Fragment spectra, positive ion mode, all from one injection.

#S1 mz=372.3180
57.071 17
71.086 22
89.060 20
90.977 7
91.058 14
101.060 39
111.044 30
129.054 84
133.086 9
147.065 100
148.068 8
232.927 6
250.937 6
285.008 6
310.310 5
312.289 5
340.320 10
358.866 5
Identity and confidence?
Small ions: 133.086 C6H13O3+, 129.054 C6H9O3+, 111.044 C6H7O2+, 101.060 C5H9O2+, 89.060 C4H9O2+, 71.086 C5H11+. Commonly read as 89.060 (polyethylene glycol unit), though other structures fit. Retention 247 s.

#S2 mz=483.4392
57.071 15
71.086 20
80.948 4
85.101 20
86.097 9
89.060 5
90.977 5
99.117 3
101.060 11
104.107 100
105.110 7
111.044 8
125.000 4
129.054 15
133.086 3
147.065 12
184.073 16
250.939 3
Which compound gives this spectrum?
Small ions: 129.054 C6H9O3+, 111.044 C6H7O2+, 104.107 C5H14NO+, 101.060 C5H9O2+, 89.060 C4H9O2+, 86.097 C5H12N+, 85.101 C6H13+, 71.086 C5H11+. Commonly read as 104.107 (choline), though other structures fit. Retention 265 s.

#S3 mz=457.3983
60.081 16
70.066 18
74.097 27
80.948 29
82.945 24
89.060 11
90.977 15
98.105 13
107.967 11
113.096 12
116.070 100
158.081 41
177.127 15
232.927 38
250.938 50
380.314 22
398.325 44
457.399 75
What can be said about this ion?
Neutral losses: C3H9N to 398.325. Small ions: 158.081 C7H12NO3+, 116.070 C5H10NO2+, 113.096 C7H13O+, 89.060 C4H9O2+, 74.097 C4H12N+, 60.081 C3H10N+. Retention 280 s.

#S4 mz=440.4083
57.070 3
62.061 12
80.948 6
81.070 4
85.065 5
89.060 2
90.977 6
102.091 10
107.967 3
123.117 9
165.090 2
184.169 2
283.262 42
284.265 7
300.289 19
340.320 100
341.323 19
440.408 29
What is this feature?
C27H54NO3+; most likely C27H53NO3 as [M+H]+. No structure assigned. Retention 300 s.

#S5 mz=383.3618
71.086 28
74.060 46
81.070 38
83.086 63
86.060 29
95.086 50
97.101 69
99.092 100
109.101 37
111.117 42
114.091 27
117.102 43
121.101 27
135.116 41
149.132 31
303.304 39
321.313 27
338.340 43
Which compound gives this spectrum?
Tentative formulas, best first: C23H47N2O2+ 0.73. The first would be C23H46N2O2 as [M+H]+. If C23H47N2O2+: assigned ions: 303.304 C22H39+, 149.132 C11H17+, 135.116 C10H15+, 117.102 C5H13N2O+, 114.091 C6H12NO+, 111.117 C8H15+, 109.101 C8H13+, 99.092 C5H11N2+, 97.101 C7H13+, 95.086 C7H11+, 86.060 C4H8NO+, 83.086 C6H11+, 81.070 C6H9+, 74.060 C3H8NO+, 71.086 C5H11+. Retention 307 s.

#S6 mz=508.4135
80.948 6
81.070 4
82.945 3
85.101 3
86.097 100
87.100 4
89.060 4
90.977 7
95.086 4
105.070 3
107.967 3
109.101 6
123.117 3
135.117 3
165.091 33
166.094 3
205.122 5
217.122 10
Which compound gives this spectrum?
Tentative formulas, best first: C34H54NO2+ 0.86. If C34H54NO2+: assigned ions: 217.122 C14H17O2+, 205.122 C13H17O2+, 165.091 C10H13O2+, 109.101 C8H13+, 95.086 C7H11+, 86.097 C5H12N+, 81.070 C6H9+. Retention 320 s.

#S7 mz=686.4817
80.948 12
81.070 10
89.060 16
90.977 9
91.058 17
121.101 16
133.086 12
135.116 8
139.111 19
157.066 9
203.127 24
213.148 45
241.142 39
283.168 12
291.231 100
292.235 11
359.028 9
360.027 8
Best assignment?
Best ion formula, uncertain: C37H68NO10+. Estimated probability 0.53. Retention 324 s.
Assigned peaks: 81.070 C6H9+; 135.116 C10H15+; 139.111 C9H15O+; 203.127 C10H19O4+; 213.148 C12H21O3+; 241.142 C13H21O4+; 283.168 C19H23O2+; 291.231 C19H31O2+

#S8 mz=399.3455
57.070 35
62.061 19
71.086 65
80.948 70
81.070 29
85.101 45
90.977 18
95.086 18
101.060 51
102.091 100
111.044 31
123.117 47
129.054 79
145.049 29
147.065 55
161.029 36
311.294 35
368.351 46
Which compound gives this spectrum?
C24H47O4+; most likely C24H46O4 as [M+H]+. No structure assigned. Estimated probability 0.91. Retention 345 s.
Structure candidates for C24H46O4 [M+H]+, most likely first: bis(7-methyloctyl) hexanedioate, CC(C)CCCCCCOC(=O)CCCCC(=O)OCCCCCCC(C)C 17%; 6-(16-methylheptadecoxy)-6-oxohexanoic acid, CC(C)CCCCCCCCCCCCCCCOC(=O)CCCCC(=O)O 5%; dinonyl hexanedioate, CCCCCCCCCOC(=O)CCCCC(=O)OCCCCCCCCC 3%; 6-octadecoxy-6-oxohexanoic acid, CCCCCCCCCCCCCCCCCCOC(=O)CCCCC(=O)O 3%; something else 72%
Assigned peaks: 57.070 C4H9+; 71.086 C5H11+; 81.070 C6H9+; 85.101 C6H13+; 95.086 C7H11+; 101.060 C5H9O2+; 111.044 C6H7O2+; 129.054 C6H9O3+; 145.049 C6H9O4+; 147.065 C6H11O4+; 311.294 C20H39O2+ (C4H8O2 lost)

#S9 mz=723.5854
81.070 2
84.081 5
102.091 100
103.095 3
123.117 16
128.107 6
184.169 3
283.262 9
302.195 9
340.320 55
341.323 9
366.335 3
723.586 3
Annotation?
Best ion formula, uncertain: C42H79N2O7+. Estimated probability 0.76. Retention 357 s.
Assigned peaks: 84.081 C5H10N+; 102.091 C5H12NO+; 128.107 C7H14NO+; 283.262 C18H35O2+; 302.195 C15H28NO5+; 340.320 C21H42NO2+; 723.586 C42H79N2O7+ precursor

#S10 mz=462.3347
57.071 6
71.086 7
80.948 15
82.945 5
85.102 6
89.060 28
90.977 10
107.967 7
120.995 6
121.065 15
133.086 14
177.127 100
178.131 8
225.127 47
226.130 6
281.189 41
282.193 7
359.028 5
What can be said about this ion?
Small ions: 133.086 C6H13O3+, 121.065 C8H9O+, 89.060 C4H9O2+, 85.102 C6H13+, 71.086 C5H11+. Commonly read as 89.060 (polyethylene glycol unit), though other structures fit. Retention 360 s.

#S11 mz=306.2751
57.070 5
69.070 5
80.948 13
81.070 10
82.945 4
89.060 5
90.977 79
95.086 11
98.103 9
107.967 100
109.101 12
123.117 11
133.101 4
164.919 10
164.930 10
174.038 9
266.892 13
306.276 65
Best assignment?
Small ions: 95.086 C7H11+, 81.070 C6H9+. Retention 360 s.

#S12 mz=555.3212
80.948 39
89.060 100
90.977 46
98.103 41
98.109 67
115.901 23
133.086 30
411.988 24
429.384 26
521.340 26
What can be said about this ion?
Best ion formula, uncertain: C35H48KO3+. This ion alone may not settle the call. Much of the strong signal is not assigned to this ion. Retention 364 s.

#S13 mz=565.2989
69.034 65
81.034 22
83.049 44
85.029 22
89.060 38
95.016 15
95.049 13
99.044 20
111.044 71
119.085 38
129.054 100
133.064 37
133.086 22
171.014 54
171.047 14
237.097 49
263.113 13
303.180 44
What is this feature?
C30H45O10+; most likely C30H44O10 as [M+H]+. No structure assigned. Estimated probability 0.78. Retention 366 s.
Assigned peaks: 69.034 C4H5O+; 81.034 C5H5O+; 83.049 C5H7O+; 85.029 C4H5O2+; 89.060 C4H9O2+; 95.049 C6H7O+; 99.044 C5H7O2+; 111.044 C6H7O2+; 119.085 C9H11+; 129.054 C6H9O3+; 133.064 C9H9O+; 133.086 C6H13O3+; 171.014 C3H7O8+; 237.097 C9H17O7+; 263.113 C11H19O7+; 303.180 C15H27O6+

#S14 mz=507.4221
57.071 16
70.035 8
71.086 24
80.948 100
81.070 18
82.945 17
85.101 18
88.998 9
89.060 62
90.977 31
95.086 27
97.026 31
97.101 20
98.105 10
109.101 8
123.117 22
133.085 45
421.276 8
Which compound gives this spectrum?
Small ions: 133.085 C6H13O3+, 109.101 C8H13+, 97.101 C7H13+, 95.086 C7H11+, 89.060 C4H9O2+, 85.101 C6H13+, 81.070 C6H9+, 71.086 C5H11+. Commonly read as 133.085 (polyethylene glycol unit), 89.060 (polyethylene glycol unit), though other structures fit. Retention 385 s.

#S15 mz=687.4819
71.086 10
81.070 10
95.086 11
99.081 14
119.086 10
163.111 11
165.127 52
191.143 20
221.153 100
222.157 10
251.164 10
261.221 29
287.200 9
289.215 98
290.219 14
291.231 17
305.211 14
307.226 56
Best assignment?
Tentative formulas, best first: C41H67O8+ 0.50. Small ions: 165.127 C11H17O+, 163.111 C11H15O+, 119.086 C9H11+, 99.081 C6H11O+, 95.086 C7H11+, 81.070 C6H9+, 71.086 C5H11+. Retention 401 s.

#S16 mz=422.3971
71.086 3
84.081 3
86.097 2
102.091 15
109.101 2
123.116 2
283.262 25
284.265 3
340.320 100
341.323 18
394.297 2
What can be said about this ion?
Ion formula C27H52NO2+; adduct and structure open. Retention 412 s.

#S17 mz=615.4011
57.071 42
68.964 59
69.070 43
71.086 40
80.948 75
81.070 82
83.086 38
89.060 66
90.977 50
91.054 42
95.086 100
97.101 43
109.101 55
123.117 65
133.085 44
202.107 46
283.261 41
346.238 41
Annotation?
Small ions: 109.101 C8H13+, 97.101 C7H13+, 95.086 C7H11+, 91.054 C7H7+, 89.060 C4H9O2+, 83.086 C6H11+, 81.070 C6H9+, 69.070 C5H9+. Commonly read as 91.054 (benzyl or tropylium), 89.060 (polyethylene glycol unit), though other structures fit. Retention 450 s.

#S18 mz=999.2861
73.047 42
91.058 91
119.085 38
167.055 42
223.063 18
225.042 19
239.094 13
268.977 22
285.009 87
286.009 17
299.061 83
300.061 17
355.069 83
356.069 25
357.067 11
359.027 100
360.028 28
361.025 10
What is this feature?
Reads as siloxane background ion. Estimated probability 0.95. Retention 469 s.

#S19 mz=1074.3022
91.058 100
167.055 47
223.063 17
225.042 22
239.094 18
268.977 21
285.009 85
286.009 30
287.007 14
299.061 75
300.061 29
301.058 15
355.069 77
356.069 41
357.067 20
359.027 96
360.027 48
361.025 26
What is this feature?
Reads as siloxane background ion. Estimated probability 0.95. Retention 481 s.

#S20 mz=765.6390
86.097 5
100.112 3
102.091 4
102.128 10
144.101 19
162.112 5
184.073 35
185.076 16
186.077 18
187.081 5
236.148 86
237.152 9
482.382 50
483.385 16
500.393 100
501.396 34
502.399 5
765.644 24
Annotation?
Small ions: 102.128 C6H16N+, 86.097 C5H12N+. Retention 496 s.

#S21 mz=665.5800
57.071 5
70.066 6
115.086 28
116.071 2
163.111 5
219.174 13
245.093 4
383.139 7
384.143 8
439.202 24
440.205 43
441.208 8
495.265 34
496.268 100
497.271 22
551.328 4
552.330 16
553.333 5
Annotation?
Best ion formula, uncertain: C40H77N2O5+. The call may need more than this one scan. Much of the strong signal is not assigned to this ion. Retention 499 s.

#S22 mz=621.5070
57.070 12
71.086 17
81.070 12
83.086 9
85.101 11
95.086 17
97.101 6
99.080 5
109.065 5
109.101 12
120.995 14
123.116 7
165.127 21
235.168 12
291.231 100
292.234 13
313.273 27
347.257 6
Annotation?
C38H69O6+; most likely C38H68O6 as [M+H]+. No structure assigned. Estimated probability 0.98. Retention 502 s.
Assigned peaks: 57.070 C4H9+; 71.086 C5H11+; 81.070 C6H9+; 83.086 C6H11+; 85.101 C6H13+; 95.086 C7H11+; 97.101 C7H13+; 99.080 C6H11O+; 109.065 C7H9O+; 109.101 C8H13+; 165.127 C11H17O+; 235.168 C15H23O2+; 313.273 C19H37O3+; 347.257 C22H35O3+

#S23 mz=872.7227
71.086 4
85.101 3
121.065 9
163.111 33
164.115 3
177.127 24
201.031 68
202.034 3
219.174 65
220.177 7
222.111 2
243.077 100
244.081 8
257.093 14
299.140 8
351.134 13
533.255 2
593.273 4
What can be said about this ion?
Small ions: 163.111 C11H15O+, 121.065 C8H9O+. Retention 534 s.

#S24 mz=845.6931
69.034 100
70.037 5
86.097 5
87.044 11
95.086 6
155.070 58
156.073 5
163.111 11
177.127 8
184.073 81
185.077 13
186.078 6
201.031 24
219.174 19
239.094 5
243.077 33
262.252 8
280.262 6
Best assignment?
Small ions: 95.086 C7H11+, 87.044 C4H7O2+, 86.097 C5H12N+, 69.034 C4H5O+. Retention 540 s.

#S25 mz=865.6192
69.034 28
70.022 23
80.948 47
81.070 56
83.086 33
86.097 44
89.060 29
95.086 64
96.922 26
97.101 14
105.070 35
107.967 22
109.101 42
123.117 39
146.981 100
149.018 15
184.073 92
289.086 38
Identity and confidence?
Small ions: 109.101 C8H13+, 105.070 C8H9+, 97.101 C7H13+, 95.086 C7H11+, 89.060 C4H9O2+, 86.097 C5H12N+, 83.086 C6H11+, 81.070 C6H9+. Commonly read as 89.060 (polyethylene glycol unit), though other structures fit. Retention 542 s.

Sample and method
Mass spectrometer: Q Exactive Plus
Run details: run type: pooled QC
Dataset: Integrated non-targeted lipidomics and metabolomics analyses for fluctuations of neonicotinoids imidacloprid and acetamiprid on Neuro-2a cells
